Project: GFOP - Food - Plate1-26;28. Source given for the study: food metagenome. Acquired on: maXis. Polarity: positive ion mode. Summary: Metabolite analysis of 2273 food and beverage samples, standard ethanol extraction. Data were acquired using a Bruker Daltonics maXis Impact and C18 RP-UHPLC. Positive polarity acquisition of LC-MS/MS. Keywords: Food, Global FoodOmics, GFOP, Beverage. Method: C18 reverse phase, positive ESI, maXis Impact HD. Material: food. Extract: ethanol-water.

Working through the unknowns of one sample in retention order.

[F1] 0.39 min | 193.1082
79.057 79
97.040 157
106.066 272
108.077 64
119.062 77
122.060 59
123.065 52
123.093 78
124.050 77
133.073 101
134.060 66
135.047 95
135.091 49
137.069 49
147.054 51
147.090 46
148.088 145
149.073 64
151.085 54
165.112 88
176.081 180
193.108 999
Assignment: Losses from the precursor: NH3 to 176.081, CH3NO to 148.088. By mass alone: 135.091 C8H11N2+, 122.060 C7H8NO+, 106.066 C7H8N+, 97.040 C4H5N2O+. No confident formula. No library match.

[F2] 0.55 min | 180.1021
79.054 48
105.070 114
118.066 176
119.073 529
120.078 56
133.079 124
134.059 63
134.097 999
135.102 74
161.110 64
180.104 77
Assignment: Ion C10H14NO2+, likely [M+H]+ of C10H13NO2; structure open. A better scan would help confirm this. Estimated probability 0.88.
Peak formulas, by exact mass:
  79.054: C6H7+
  105.070: C8H9+ loss of C2H5NO2
  118.066: C8H8N+ loss of C2H6O2
  119.073: C8H9N+•
  134.059: C8H8NO+ loss of C2H6O
  134.097: C9H12N+ loss of CH2O2

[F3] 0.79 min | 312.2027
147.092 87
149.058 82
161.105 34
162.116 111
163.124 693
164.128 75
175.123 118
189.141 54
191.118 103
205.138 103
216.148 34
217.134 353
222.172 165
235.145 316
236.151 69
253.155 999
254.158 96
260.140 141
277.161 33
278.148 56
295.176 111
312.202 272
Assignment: Tentative composition C14H26N5O3+. Estimated probability 0.59.
Peak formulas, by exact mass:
  147.092: C9H11N2+
  162.116: C10H14N2+•
  163.124: C10H15N2+
  175.123: C11H15N2+
  191.118: C11H15N2O+
  217.134: C13H17N2O+ loss of CH9N3O2
  253.155: C13H21N2O3+ loss of CH5N3
  295.176: C14H23N4O3+ loss of NH3
  312.202: precursor

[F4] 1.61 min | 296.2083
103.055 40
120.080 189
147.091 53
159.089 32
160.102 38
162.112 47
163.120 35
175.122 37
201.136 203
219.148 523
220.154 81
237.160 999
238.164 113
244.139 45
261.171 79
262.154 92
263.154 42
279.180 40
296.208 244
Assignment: By mass alone: 147.091 C9H11N2+. Ranked ion formulas (unconfirmed): C14H26N5O2+ 0.12. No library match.

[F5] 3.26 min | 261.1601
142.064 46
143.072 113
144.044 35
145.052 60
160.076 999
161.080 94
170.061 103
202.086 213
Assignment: [M]+ of C15H21N2O2; best candidate, uncertain: COC(=O)C(Cc1c[nH]c2ccccc12)[N+](C)(C)C. Estimated probability 0.55.
Peak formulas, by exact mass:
  143.072: C10H9N+•
  160.076: C10H10NO+
  202.086: C12H12NO2+ loss of C3H9N
Candidates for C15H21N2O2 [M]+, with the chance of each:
  COC(=O)C(Cc1c[nH]c2ccccc12)[N+](C)(C)C, p=55%
  other, p=45%

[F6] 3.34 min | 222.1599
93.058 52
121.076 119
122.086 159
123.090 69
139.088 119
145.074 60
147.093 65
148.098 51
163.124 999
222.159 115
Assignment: Tentative composition C12H20N3O+. This spectrum alone may not be enough to confirm it. Estimated probability 0.83.
Peak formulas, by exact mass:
  121.076: C7H9N2+
  163.124: C10H15N2+ loss of C2H5NO
  222.159: precursor

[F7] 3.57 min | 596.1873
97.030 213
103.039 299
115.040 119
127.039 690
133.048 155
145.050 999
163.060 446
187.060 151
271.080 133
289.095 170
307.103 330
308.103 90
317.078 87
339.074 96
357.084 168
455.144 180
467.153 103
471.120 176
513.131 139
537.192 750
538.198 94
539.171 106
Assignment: By mass alone: 115.040 C5H7O3+, 103.039 C4H7O3+. No confident formula. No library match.

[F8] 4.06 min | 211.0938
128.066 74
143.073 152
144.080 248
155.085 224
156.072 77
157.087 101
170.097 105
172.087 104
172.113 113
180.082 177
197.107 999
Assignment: No confident formula. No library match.

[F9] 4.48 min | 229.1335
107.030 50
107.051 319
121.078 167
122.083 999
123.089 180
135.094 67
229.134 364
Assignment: Tentative composition C14H17N2O+. Another ion of the same compound would help confirm this. Estimated probability 0.85.
Peak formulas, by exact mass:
  122.083: C7H10N2+•
  229.134: precursor

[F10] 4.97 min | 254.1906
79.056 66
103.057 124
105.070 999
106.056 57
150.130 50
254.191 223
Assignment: By mass alone: 105.070 C8H9+. Ranked ion formulas (unconfirmed): C18H24N+ 0.78. If right, neutral C18H23N, [M+H]+. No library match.

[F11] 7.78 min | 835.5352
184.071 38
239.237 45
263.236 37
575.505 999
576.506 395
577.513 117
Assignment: A weak lead: PI 34:2, C43H79O13P, [M+H]+. Estimated probability 0.64.
Peak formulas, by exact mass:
  239.237: C16H31O+
  575.505: C37H67O4+

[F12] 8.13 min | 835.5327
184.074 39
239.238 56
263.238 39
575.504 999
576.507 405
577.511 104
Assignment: A weak lead: PI 34:2, C43H79O13P, [M+H]+. Estimated probability 0.64.
Peak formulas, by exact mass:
  239.238: C16H31O+
  575.504: C37H67O4+

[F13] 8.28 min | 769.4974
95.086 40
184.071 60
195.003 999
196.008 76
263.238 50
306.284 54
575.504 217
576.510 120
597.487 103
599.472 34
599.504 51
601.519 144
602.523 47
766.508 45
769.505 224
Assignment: Ion C40H75NaO10P+, likely [M+Na]+ of C40H75O10P; structure open. Estimated probability 0.84.
Peak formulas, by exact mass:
  195.003: C3H9NaO6P+
  263.238: C18H31O+
  599.504: C39H67O4+
  769.505: precursor

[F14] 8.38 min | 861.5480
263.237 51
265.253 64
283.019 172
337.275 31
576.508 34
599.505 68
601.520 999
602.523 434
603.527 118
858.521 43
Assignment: Ion C45H82O13P+, likely [M+H]+ of C45H81O13P; structure open. Estimated probability 0.84.
Peak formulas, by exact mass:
  263.237: C18H31O+
  265.253: C18H33O+
  599.505: C39H67O4+
  601.520: C39H69O4+

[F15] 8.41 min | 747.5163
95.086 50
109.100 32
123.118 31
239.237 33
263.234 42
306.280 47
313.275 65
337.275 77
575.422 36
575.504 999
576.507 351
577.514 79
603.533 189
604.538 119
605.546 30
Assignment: Tentative composition C40H76O10P+.
Peak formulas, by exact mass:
  95.086: C7H11+
  313.275: C19H37O3+
  337.275: C21H37O3+
  575.504: C37H67O4+
  603.533: C39H71O4+

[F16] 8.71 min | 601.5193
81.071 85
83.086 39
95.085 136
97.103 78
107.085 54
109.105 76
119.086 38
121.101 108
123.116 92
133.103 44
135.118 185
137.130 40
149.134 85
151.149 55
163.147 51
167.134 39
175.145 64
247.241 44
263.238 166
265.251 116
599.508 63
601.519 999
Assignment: By mass alone: 151.149 C11H19+, 135.118 C10H15+, 123.116 C9H15+, 121.101 C9H13+, 83.086 C6H11+, 81.071 C6H9+. No confident formula. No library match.

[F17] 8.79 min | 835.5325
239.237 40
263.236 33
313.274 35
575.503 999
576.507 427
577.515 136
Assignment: A weak lead: PI 34:2, C43H79O13P, [M+H]+. Estimated probability 0.64.
Peak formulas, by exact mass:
  575.503: C37H67O4+

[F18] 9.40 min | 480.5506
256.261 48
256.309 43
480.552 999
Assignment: Tentative composition C33H70N+.

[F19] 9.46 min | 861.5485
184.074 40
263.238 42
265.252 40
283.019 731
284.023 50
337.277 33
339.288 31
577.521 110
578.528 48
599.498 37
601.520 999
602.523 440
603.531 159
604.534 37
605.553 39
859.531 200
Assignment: Ion C45H82O13P+, likely [M+H]+ of C45H81O13P; structure open.

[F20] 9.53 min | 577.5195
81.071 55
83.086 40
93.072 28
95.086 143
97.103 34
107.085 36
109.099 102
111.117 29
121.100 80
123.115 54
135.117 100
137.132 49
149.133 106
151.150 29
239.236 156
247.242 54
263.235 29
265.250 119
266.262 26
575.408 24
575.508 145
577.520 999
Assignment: Tentative composition C37H69O4+.
Peak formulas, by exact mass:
  81.071: C6H9+
  83.086: C6H11+
  95.086: C7H11+
  107.085: C8H11+
  111.117: C8H15+
  135.117: C10H15+
  137.132: C10H17+
  149.133: C11H17+
  239.236: C16H31O+
  247.242: C18H31+
  577.520: precursor

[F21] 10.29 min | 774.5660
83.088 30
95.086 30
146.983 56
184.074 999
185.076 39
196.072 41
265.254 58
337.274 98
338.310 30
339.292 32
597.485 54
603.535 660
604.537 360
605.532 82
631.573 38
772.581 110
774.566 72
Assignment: [M+H]+ of C42H80NO9P; a weak lead is CCCCCCCCC=CCCCCCCCCCC(=O)OCC(COP(=O)(O)OCCNC(=O)CCCCCCCCCCCCC)OC(=O)CC or something close to it. Estimated probability 0.51.
Peak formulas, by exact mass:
  184.074: C5H15NO4P+
  265.254: C18H33O+
  337.274: C21H37O3+
  603.535: C39H71O4+
  774.566: precursor

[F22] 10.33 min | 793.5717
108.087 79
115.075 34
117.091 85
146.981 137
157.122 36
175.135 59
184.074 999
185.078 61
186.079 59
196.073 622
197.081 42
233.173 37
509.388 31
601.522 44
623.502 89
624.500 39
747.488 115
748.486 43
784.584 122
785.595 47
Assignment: Tentative composition C41H82N2O10P+. Estimated probability 0.61.
Peak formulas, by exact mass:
  117.091: C6H13O2+
  184.074: C5H15NO4P+
  196.073: C6H15NO4P+
  197.081: C10H13O4+
